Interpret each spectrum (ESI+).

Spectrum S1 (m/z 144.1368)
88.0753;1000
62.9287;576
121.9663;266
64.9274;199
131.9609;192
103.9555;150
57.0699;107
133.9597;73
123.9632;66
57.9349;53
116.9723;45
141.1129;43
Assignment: Losses from the precursor: C4H8 to 88.0753. C8H18NO+; most likely C8H17NO as [M+H]+. No structure assigned. Much of the strong signal is not assigned to this ion. Elutes at 11.2 min.

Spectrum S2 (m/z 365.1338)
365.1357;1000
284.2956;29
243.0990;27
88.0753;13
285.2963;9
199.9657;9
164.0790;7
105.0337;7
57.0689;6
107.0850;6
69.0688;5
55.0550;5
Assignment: Best ion formula, uncertain: C20H22NaO5+. A better scan would help confirm this. Elutes at 11.5 min.

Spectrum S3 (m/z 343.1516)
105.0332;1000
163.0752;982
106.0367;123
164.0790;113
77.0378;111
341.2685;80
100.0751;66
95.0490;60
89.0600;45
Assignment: [M+H]+ of C20H22O5; probably Di(propylene glycol) dibenzoate, CC(COCC(C)OC(=O)c1ccccc1)OC(=O)c1ccccc1 or a near isomer. Likely class: Benzene and substituted derivatives. Elutes at 11.5 min.
Ranked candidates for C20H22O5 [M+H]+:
Di(propylene glycol) dibenzoate, CC(COCC(C)OC(=O)c1ccccc1)OC(=O)c1ccccc1 (30%)
2-(2-benzoyloxypropoxy)propyl benzoate, CC(COC(=O)c1ccccc1)OCC(C)OC(=O)c1ccccc1 (11%)
3-(3-benzoyloxypropoxy)propyl benzoate, O=C(OCCCOCCCOC(=O)c1ccccc1)c1ccccc1 (10%)
2-(1-benzoyloxypropan-2-yloxy)propyl benzoate, CC(COC(=O)c1ccccc1)OC(C)COC(=O)c1ccccc1 (9%)
none of these (40%)

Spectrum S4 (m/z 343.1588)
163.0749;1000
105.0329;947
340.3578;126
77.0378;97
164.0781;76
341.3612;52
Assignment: Small ions: 77.0378 C6H5+. Tentative formulas, best first: C14H23N4O6+, score 0.44. Elutes at 11.7 min.

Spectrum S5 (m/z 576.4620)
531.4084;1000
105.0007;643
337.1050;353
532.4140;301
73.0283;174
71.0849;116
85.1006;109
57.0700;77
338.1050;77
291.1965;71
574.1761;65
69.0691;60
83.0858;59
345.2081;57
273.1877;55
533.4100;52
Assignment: Losses from the precursor: C2H7N to 531.4084. C32H66NO5S+; most likely C32H62O5S as [M+NH4]+. No structure assigned. Likely class: Carboxylic acids and derivatives. Elutes at 11.9 min.
Ranked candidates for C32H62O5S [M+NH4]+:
CCCCCCCCCCCCCCOC(=O)CC[S+]([O-])CCC(=O)OCCCCCCCCCCCC (in silico) (10%)
none of these (90%)

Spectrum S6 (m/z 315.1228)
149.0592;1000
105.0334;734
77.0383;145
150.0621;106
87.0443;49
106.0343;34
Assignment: Small ions: 77.0383 C6H5+. Tentative formulas, best first: C17H20N2O2P+, score 0.41; C15H23O5S+, score 0.09. Elutes at 12.1 min.

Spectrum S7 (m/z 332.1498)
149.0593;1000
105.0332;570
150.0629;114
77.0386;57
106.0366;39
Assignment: Small ions: 77.0386 C6H5+. Tentative formulas, best first: C15H26NO5S+, score 0.40. Elutes at 12.1 min.

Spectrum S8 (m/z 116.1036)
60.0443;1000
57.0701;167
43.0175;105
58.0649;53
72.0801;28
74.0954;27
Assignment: Small ions: 58.0649 C3H8N+. Elutes at 12.2 min.

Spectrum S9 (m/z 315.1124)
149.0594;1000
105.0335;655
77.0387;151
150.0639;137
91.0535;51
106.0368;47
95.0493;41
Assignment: Small ions: 91.0535 C7H7+, 77.0387 C6H5+. Tentative formulas, best first: C19H20ClO2+, score 0.48. Elutes at 12.2 min.

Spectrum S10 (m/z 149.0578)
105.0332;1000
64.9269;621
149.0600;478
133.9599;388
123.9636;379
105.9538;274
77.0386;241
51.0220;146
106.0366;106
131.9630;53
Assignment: The ion is C9H9O2+. May be an in-source fragment. Elutes at 12.3 min.

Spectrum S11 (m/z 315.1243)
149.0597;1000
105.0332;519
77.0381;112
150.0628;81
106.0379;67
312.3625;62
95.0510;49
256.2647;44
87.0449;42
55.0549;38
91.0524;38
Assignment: Small ions: 77.0381 C6H5+. Tentative formulas, best first: C18H20ClN2O+, score 0.18. Elutes at 12.9 min.

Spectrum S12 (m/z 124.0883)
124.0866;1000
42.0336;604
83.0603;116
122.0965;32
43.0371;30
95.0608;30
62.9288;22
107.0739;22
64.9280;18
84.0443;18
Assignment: Small ions: 95.0608 C5H7N2+, 83.0603 C4H7N2+, 42.0336 C2H4N+. Elutes at 13.0 min.

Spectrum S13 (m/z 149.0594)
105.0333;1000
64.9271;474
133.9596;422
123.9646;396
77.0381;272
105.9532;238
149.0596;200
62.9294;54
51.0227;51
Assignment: C9H9O2+; most likely C9H8O2 as [M+H]+. No structure assigned. Much of the strong signal is not assigned to this ion. Elutes at 13.2 min.

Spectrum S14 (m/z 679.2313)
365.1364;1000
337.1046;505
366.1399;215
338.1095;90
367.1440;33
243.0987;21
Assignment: Tentative formulas, best first: C34H40NaO13+, score 0.53. The first would be C34H40O13 as [M+Na]+. Elutes at 13.3 min.

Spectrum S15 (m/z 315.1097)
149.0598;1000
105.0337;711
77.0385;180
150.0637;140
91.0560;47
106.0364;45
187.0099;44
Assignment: Small ions: 77.0385 C6H5+. Tentative formulas, best first: C12H19N4O4S+, score 0.21. Elutes at 13.5 min.

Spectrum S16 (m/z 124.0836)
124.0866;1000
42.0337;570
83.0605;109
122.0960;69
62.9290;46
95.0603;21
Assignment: C6H10N3+; most likely C6H9N3 as [M+H]+. No structure assigned. Elutes at 13.6 min.
Ranked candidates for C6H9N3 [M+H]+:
3,3'-Iminobispropanenitrile, N#CCCNCCC#N (49%)
2,5-dimethylpyrimidin-4-amine, Cc1ncc(C)c(N)n1 (9%)
none of these (42%)

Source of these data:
Organism: Mus musculus
Instrument: impact II
Method: reversed-phase C18, positive mode, Impact II QTOF
Project: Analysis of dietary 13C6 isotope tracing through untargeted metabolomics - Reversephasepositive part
Tags: Kidney
